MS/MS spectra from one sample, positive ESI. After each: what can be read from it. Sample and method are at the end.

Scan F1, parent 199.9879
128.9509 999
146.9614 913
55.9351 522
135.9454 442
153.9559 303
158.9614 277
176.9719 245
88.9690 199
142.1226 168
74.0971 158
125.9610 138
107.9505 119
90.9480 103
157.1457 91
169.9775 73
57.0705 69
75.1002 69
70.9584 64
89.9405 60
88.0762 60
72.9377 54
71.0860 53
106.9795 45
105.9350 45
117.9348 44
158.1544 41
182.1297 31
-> Likely inorganic or metal-containing ion. Observed at 512 s.

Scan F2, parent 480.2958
74.0970 999 = C4H12N+
217.9558 183
57.0706 111 = C4H9+
217.9305 56
303.3439 37
265.2563 31
-> Ion formula probably C26H42NO7+. This scan alone may not settle the call. Observed at 499 s.

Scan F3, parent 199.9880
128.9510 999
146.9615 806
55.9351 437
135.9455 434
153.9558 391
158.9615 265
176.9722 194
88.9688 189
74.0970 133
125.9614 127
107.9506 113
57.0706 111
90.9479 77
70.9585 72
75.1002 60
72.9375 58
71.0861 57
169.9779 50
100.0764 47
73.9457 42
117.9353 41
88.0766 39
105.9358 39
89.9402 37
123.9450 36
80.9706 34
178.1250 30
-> Likely inorganic or metal-containing ion. Observed at 502 s.

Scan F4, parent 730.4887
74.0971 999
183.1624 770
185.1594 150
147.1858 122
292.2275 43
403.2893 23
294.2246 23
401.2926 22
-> Tentative formulas, best first: C42H68NO9+, score 0.64. Top candidate: [M+H]+ of C42H67NO9. If C42H68NO9+: fragment formulas: 292.2275 C18H30NO2+, 74.0971 C4H12N+. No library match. Observed at 500 s.

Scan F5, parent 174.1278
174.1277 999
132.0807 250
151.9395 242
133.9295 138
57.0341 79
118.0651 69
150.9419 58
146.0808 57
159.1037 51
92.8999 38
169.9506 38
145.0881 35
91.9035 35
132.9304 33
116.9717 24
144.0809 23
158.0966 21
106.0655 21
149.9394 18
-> Likely 2,2,4-Trimethyl-1,2-dihydroquinoline, CC1=CC(C)(C)Nc2ccccc21 (C12H15N, [M+H]+). Observed at 512 s.

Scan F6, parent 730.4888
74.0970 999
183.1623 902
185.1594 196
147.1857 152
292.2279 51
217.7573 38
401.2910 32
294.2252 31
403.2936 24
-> Tentative formulas, best first: C42H68NO9+, score 0.67. Top candidate: [M+H]+ of C42H67NO9. If C42H68NO9+: assigned ions: 292.2279 C18H30NO2+, 74.0970 C4H12N+. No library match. Observed at 505 s.

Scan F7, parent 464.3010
74.0970 999
57.0706 118 = C4H9+
303.3181 104
423.9530 46
109.0672 41
223.1544 39
141.0484 39
54.9204 38
69.9634 37
-> Composition C26H42NO6+; not identified further. This scan alone may not settle the call. Observed at 510 s.

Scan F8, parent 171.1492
89.0715 999 = C3H9N2O+ loss of C6H10
171.1494 904 = precursor
72.0450 872 = C3H6NO+ loss of C6H13N
83.0861 250 = C6H11+ loss of C3H8N2O
156.0936 106
55.0550 102 = C4H7+ loss of C5H12N2O
143.0856 96
148.9769 92
147.9450 86
69.0706 37
88.9083 36
57.0706 30
128.0625 29
88.9531 28
128.9510 28
129.9343 27
97.0079 24
148.9434 24
130.9664 23
-> Tentatively 3-Cyclohexyl-1,1-dimethylurea, CN(C)C(=O)NC1CCCCC1 (C9H18N2O, [M+H]+). Observed at 501 s.
Possible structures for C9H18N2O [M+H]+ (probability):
- 3-Cyclohexyl-1,1-dimethylurea, CN(C)C(=O)NC1CCCCC1: 0.54
- other: 0.46

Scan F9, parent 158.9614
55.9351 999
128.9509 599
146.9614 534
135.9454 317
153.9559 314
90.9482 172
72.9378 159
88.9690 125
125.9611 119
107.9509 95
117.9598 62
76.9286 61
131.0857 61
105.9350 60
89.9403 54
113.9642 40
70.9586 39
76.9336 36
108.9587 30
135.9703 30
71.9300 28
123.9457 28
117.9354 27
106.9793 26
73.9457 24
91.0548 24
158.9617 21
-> Likely inorganic or metal-containing ion. Observed at 504 s.

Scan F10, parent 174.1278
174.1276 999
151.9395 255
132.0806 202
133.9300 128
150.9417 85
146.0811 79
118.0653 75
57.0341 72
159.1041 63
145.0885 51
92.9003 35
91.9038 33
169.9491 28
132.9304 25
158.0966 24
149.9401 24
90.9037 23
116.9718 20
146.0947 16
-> Composition C12H16N+; not identified further. Observed at 506 s.

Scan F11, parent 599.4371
59.0499 999 = C3H7O+
74.0971 190
117.0913 140 = C6H13O2+
57.0342 67 = C3H5O+
115.0753 32
57.0708 27
237.0910 25
-> [M+H]+ of C30H62O11; probably PPG (10), CC(O)COC(C)COC(C)COC(C)COC(C)COC(C)COC(C)COC(C)COC(C)COC(C)CO or a near isomer. Observed at 498 s.
Possible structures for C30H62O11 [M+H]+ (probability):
- PPG (10), CC(O)COC(C)COC(C)COC(C)COC(C)COC(C)COC(C)COC(C)COC(C)COC(C)CO: 0.45
- CC(O)COC(C)COC(C)COC(C)COC(C)COCC(C)OCC(C)OCC(C)OCC(C)OCC(C)O: 0.11
- other: 0.44

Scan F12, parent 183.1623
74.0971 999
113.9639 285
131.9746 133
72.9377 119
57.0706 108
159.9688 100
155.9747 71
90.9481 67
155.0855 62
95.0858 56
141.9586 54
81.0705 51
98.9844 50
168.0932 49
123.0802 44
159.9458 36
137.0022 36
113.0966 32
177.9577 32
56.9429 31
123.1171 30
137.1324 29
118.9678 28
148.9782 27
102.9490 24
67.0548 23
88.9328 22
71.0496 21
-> Low-mass fragments fit 74.0971 C4H12N+. Formula: undetermined. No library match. Observed at 504 s.

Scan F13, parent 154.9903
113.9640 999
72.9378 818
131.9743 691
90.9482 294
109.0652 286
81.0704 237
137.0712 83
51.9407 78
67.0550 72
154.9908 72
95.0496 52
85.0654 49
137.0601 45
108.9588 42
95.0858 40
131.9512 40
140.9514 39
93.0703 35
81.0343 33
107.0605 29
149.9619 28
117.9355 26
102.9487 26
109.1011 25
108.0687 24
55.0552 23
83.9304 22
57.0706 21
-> Likely inorganic or metal-containing ion. Observed at 497 s.

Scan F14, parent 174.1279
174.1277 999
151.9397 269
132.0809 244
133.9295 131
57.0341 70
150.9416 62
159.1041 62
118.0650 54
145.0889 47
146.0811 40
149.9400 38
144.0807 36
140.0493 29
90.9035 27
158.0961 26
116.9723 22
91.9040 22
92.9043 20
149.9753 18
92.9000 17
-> Composition C12H16N+; not identified further. Observed at 500 s.

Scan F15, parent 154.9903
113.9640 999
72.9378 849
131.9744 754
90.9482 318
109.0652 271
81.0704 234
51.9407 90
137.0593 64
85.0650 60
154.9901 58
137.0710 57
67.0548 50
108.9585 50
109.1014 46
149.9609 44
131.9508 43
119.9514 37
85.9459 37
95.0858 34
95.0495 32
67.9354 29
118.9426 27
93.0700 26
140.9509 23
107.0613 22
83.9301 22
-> Likely inorganic or metal-containing ion. Observed at 509 s.

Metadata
Source given for the study: environmental samples
Acquired on: Q Exactive
Preparation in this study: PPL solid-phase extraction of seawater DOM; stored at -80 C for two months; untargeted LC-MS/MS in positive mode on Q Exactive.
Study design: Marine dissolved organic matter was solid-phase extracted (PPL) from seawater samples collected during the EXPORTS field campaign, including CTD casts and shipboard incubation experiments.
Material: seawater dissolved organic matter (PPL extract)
Setting: CTD cast seawater
Method: LC-MS/MS positive mode, Q Exactive
Title: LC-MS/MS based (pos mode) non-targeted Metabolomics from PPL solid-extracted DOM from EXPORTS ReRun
